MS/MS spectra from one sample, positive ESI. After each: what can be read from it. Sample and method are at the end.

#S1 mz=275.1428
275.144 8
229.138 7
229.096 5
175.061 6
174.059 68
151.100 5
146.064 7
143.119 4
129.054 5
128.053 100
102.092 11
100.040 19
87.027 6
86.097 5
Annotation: Ion formula probably C12H23N2O3S+. Confidence 0.61. Observed at 3.2 min.
Peak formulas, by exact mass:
- m/z 86.097 C5H12N+
- m/z 87.027 C4H7S+
- m/z 100.040 C4H6NO2+
- m/z 102.092 C5H12NO+
- m/z 128.053 C6H10NS+
- m/z 143.119 C7H15N2O+
- m/z 146.064 C6H12NOS+
- m/z 174.059 C7H12NO2S+
- m/z 229.138 C11H21N2OS+ (CH2O2 lost)
- m/z 275.144 C12H23N2O3S+ (precursor)

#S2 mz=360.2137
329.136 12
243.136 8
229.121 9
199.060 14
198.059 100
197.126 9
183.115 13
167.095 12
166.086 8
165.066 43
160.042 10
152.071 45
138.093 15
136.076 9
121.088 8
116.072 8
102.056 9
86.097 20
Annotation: Ion formula probably C16H30N3O6+. The call may need more than this one scan. Some main peaks are unassigned, so the spectrum may be mixed. Observed at 3.0 min.

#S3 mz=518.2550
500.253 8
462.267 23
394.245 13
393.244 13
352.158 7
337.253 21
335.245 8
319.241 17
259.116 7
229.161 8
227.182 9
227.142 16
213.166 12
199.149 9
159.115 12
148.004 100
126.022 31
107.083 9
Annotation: Likely formula C26H41NO6S ([M+Na]+, ion C26H41NNaO6S+). Confidence 0.78. Observed at 4.1 min.
Peak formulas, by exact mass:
- m/z 126.022 C2H8NO3S+
- m/z 199.149 C15H19+
- m/z 227.142 C14H20NaO+
- m/z 227.182 C17H23+
- m/z 335.245 C17H35O6+

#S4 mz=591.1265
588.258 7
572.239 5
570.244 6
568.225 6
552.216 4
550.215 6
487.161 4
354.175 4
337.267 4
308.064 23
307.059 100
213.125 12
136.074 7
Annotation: Ion formula probably C32H24NaO10+. Confidence 0.78. Observed at 4.2 min.
Peak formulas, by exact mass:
- m/z 307.059 C16H12NaO5+

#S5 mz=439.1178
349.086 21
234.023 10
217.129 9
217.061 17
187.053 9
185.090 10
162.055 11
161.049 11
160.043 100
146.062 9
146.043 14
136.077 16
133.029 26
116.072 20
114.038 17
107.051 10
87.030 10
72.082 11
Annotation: Ion formula probably C19H23N2O8S+. Confidence 0.69. Observed at 3.0 min.
Peak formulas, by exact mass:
- m/z 72.082 C4H10N+
- m/z 114.038 C5H8NS+
- m/z 116.072 C5H10NO2+
- m/z 133.029 C8H5O2+
- m/z 160.043 C6H10NO2S+
- m/z 162.055 C9H8NO2+
- m/z 217.061 C11H9N2O3+
- m/z 234.023 C11H8NO3S+
- m/z 349.086 C16H17N2O5S+ (C3H6O3 lost)

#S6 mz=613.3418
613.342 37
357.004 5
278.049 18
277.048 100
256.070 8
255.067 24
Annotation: Likely HO-PEG13-OH, OCCOCCOCCOCCOCCOCCOCCOCCOCCOCCOCCOCCOCCO (C26H54O14, [M+Na]+). Class: Organooxygen compounds. Another ion of the same compound would help confirm this. Confidence 0.77. Observed at 3.6 min.
Peak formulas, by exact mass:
- m/z 255.067 C15H11O4+
- m/z 613.342 C26H54NaO14+ (precursor)

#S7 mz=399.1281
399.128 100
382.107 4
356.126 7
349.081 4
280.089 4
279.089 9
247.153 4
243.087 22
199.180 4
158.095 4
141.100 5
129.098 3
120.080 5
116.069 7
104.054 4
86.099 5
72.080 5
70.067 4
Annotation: Tentatively Riboflavin, Cc1cc2nc3c(=O)[nH]c(=O)nc-3n(CC(O)C(O)C(O)CO)c2cc1C or a related isomer (C17H20N4O6, [M+Na]+). Observed at 3.0 min.

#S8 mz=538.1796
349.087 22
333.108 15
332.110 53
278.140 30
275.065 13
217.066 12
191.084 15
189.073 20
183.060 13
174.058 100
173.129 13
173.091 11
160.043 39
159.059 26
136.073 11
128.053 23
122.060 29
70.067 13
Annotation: Likely formula C23H31N5O6S2 ([M+H]+, ion C23H32N5O6S2+). Confidence 0.87. Observed at 3.5 min.
Structure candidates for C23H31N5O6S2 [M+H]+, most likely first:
- CC1(C)SC(CNC(=O)C2N3C(=O)C(NC(=O)C(N)c4ccc(O)cc4)C3SC2(C)C)NC1C(=O)O (in silico), p=0.23
- none of these, p=0.77
Peak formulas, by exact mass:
- m/z 122.060 C7H8NO+
- m/z 128.053 C6H10NS+
- m/z 159.059 C6H11N2OS+
- m/z 160.043 C6H10NO2S+
- m/z 173.129 C8H17N2O2+
- m/z 174.058 C7H12NO2S+
- m/z 183.060 C8H11N2OS+
- m/z 332.110 C13H22N3O3S2+
- m/z 349.087 C16H17N2O5S+

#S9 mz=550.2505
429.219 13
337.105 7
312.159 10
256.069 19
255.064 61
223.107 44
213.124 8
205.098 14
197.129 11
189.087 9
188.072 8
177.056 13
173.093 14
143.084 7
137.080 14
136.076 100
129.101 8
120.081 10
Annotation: Likely formula C25H35N5O9 ([M+H]+, ion C25H36N5O9+). Confidence 0.78. Observed at 3.2 min.
Peak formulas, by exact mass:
- m/z 120.081 C8H10N+
- m/z 136.076 C8H10NO+
- m/z 173.093 C7H13N2O3+
- m/z 177.056 C10H9O3+
- m/z 188.072 C11H10NO2+
- m/z 189.087 C7H13N2O4+
- m/z 197.129 C10H17N2O2+
- m/z 205.098 C11H13N2O2+
- m/z 213.124 C10H17N2O3+
- m/z 255.064 C13H9N3O3+•
- m/z 337.105 C15H17N2O7+

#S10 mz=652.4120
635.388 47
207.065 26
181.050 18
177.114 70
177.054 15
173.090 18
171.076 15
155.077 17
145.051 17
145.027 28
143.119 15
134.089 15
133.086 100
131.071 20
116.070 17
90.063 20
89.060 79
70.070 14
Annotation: [M+NH4]+ of C28H58O15; best candidate, uncertain: HO-PEG14-OH, OCCOCCOCCOCCOCCOCCOCCOCCOCCOCCOCCOCCOCCOCCO. Observed at 3.6 min.

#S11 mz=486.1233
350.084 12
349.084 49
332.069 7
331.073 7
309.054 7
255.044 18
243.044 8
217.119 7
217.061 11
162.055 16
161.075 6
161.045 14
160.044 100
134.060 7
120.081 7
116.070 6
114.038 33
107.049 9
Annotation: Small ions: 120.081 C8H10N+. Observed at 3.1 min.

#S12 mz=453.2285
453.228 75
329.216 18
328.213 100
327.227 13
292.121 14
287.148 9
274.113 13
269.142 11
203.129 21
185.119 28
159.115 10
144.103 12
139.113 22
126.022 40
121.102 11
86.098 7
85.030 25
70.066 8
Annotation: Likely formula C19H36N2O8S ([M+H]+, ion C19H37N2O8S+). Confidence 0.88. Observed at 3.2 min.
Structure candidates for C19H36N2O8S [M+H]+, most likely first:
- C[N+](C)(C)CC(CC(=O)[O-])OC(=O)CCCCCCCCC(=O)NCCS(=O)(=O)O (in silico), p=0.21
- none of these, p=0.79
Peak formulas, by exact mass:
- m/z 70.066 C4H8N+
- m/z 121.102 C9H13+
- m/z 126.022 C2H8NO3S+
- m/z 139.113 C9H15O+
- m/z 144.103 C7H14NO2+
- m/z 185.119 C10H17O3+
- m/z 203.129 C10H19O4+
- m/z 269.142 C11H25O5S+
- m/z 274.113 C12H20NO4S+
- m/z 328.213 C17H30NO5+
- m/z 453.228 C19H37N2O8S+ (precursor)

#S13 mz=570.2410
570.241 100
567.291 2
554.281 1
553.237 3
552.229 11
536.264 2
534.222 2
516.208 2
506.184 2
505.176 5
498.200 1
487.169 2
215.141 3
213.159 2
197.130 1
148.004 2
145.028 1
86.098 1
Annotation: Losses from the precursor: 2 H2O to 534.222. Observed at 3.8 min.

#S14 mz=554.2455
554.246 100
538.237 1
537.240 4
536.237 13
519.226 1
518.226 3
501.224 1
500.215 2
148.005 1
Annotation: Losses from the precursor: H2O to 536.237, 2 H2O to 518.226, 3 H2O to 500.215. Observed at 4.6 min.

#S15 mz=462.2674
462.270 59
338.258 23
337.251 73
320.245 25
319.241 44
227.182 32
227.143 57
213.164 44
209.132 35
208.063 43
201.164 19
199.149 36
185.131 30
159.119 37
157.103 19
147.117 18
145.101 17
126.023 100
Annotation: Ion formula probably C26H40NO4S+. Possibly formed in the source. Confidence 0.90. Observed at 4.6 min.
Peak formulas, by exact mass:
- m/z 126.023 C2H8NO3S+
- m/z 147.117 C11H15+
- m/z 199.149 C15H19+
- m/z 201.164 C15H21+
- m/z 209.132 C16H17+
- m/z 213.164 C16H21+
- m/z 227.143 C16H19O+
- m/z 227.182 C17H23+
- m/z 462.270 C26H40NO4S+ (precursor)

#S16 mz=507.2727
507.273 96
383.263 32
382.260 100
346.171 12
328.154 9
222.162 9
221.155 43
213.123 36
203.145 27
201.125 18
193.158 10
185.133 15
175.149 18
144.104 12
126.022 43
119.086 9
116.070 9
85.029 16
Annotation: Ion formula probably C23H43N2O8S+. Confidence 0.51. Observed at 4.1 min.
Peak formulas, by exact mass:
- m/z 85.029 C4H5O2+
- m/z 116.070 C5H10NO2+
- m/z 119.086 C9H11+
- m/z 126.022 C2H8NO3S+
- m/z 175.149 C13H19+
- m/z 185.133 C14H17+
- m/z 201.125 C9H17N2O3+
- m/z 203.145 C14H19O+
- m/z 213.123 C10H17N2O3+
- m/z 221.155 C14H21O2+
- m/z 346.171 C16H28NO5S+
- m/z 382.260 C21H36NO5+
- m/z 507.273 C23H43N2O8S+ (precursor)

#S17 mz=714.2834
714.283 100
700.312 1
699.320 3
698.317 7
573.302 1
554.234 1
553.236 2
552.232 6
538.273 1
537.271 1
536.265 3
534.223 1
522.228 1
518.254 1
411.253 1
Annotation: Losses from the precursor: C6H10O5 to 552.232, C6H12O6 to 534.223. Observed at 4.3 min.

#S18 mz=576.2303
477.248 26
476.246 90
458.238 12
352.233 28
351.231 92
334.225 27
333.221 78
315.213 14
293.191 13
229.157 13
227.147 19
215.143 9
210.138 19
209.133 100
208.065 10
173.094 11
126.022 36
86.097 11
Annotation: Ion formula probably C26H42NO9S2+. Confidence 0.69. Observed at 3.8 min.
Peak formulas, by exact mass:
- m/z 86.097 C5H12N+
- m/z 126.022 C2H8NO3S+
- m/z 208.065 C7H14NO4S+
- m/z 209.133 C16H17+
- m/z 227.147 C13H23OS+
- m/z 293.191 C21H25O+
- m/z 315.213 C24H27+

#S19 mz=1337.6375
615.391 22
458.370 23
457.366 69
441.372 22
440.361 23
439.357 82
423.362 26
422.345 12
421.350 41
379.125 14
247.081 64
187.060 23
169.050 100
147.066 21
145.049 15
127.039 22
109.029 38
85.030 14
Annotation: Likely formula C63H100O30 ([M+H]+, ion C63H101O30+). Confidence 0.85. Observed at 4.5 min.
Peak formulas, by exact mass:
- m/z 85.030 C4H5O2+
- m/z 109.029 C6H5O2+
- m/z 127.039 C6H7O3+
- m/z 145.049 C6H9O4+
- m/z 147.066 C6H11O4+
- m/z 169.050 C8H9O4+
- m/z 187.060 C8H11O5+
- m/z 247.081 C10H15O7+
- m/z 379.125 C15H23O11+
- m/z 421.350 C30H45O+
- m/z 423.362 C30H47O+
- m/z 439.357 C30H47O2+
- m/z 441.372 C30H49O2+

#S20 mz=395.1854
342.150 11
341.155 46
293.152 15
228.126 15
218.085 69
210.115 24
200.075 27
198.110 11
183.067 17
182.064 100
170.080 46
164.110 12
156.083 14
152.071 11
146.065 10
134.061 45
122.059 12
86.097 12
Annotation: Losses from the precursor: 3 H2O to 341.155. Small ions: 86.097 C5H12N+. Observed at 2.8 min.

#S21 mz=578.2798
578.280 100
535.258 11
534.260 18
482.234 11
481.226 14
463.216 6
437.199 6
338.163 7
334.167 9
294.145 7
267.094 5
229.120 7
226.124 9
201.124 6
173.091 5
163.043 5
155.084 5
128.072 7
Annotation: Ion formula probably C25H41N5NaO9+. A better scan would help confirm this. Confidence 0.76. Observed at 2.9 min.
Peak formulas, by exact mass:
- m/z 128.072 C6H10NO2+
- m/z 173.091 C5H14N2NaO3+
- m/z 201.124 C9H17N2O3+
- m/z 226.124 C15H16NO+
- m/z 334.167 C18H24NO5+
- m/z 338.163 C18H23N2NaO3+•
- m/z 463.216 C20H32N4NaO7+
- m/z 578.280 C25H41N5NaO9+ (precursor)

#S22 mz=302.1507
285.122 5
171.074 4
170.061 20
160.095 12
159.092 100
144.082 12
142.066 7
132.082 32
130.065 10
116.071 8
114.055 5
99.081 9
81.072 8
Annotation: Likely trp-pro, NC(Cc1c[nH]c2ccccc12)C(=O)N1CCCC1C(=O)O or a close isomer (C16H19N3O3, [M+H]+). Confidence 0.83. Observed at 3.0 min.
Structure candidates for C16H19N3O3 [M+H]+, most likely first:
- trp-pro, NC(Cc1c[nH]c2ccccc12)C(=O)N1CCCC1C(=O)O, p=0.83
- none of these, p=0.17
Peak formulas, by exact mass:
- m/z 99.081 C6H11O+
- m/z 114.055 C5H8NO2+
- m/z 116.071 C5H10NO2+
- m/z 130.065 C9H8N+
- m/z 132.082 C9H10N+
- m/z 142.066 C10H8N+
- m/z 144.082 C10H10N+
- m/z 159.092 C10H11N2+
- m/z 170.061 C11H8NO+

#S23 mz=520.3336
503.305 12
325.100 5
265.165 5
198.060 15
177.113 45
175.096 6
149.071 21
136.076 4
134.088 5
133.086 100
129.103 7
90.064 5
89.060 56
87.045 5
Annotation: Likely undecaethylene glycol, OCCOCCOCCOCCOCCOCCOCCOCCOCCOCCOCCO (C22H46O12, [M+NH4]+). A better scan would help confirm this. Confidence 0.70. Observed at 3.4 min.
Structure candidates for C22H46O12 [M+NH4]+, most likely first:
- undecaethylene glycol, OCCOCCOCCOCCOCCOCCOCCOCCOCCOCCOCCO, p=0.70
- none of these, p=0.30
Peak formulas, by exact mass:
- m/z 87.045 C4H7O2+
- m/z 89.060 C4H9O2+
- m/z 133.086 C6H13O3+
- m/z 177.113 C8H17O4+
- m/z 265.165 C12H25O6+

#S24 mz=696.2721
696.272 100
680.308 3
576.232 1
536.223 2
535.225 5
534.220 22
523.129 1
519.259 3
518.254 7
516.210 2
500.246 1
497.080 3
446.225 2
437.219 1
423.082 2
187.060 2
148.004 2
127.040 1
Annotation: Losses from the precursor: C6H10O5 to 534.220, C6H12O6 to 516.210. Small ions: 127.040 C6H7O3+. Observed at 4.4 min.

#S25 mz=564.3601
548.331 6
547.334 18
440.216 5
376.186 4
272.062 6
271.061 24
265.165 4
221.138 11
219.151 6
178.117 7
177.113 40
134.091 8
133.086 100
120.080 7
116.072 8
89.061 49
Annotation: Likely dodecaethylene glycol, OCCOCCOCCOCCOCCOCCOCCOCCOCCOCCOCCOCCO (C24H50O13, [M+NH4]+). Confidence 0.70. Observed at 3.5 min.
Structure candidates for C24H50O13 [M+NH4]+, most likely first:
- dodecaethylene glycol, OCCOCCOCCOCCOCCOCCOCCOCCOCCOCCOCCOCCO, p=0.70
- none of these, p=0.30
Peak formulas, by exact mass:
- m/z 133.086 C6H13O3+
- m/z 177.113 C8H17O4+
- m/z 221.138 C10H21O5+
- m/z 265.165 C12H25O6+
- m/z 547.334 C24H51O13+ (NH3 lost)
- m/z 548.331 C23H50NO13+ (CH4 lost)

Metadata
Organism: Acinonyx jubatus
Acquired on: maXis
Treatment: beef-only diet
Material: feces
Extract: 50% methanol
Method: C18 UHPLC, maXis Q-TOF, positive mode
Project: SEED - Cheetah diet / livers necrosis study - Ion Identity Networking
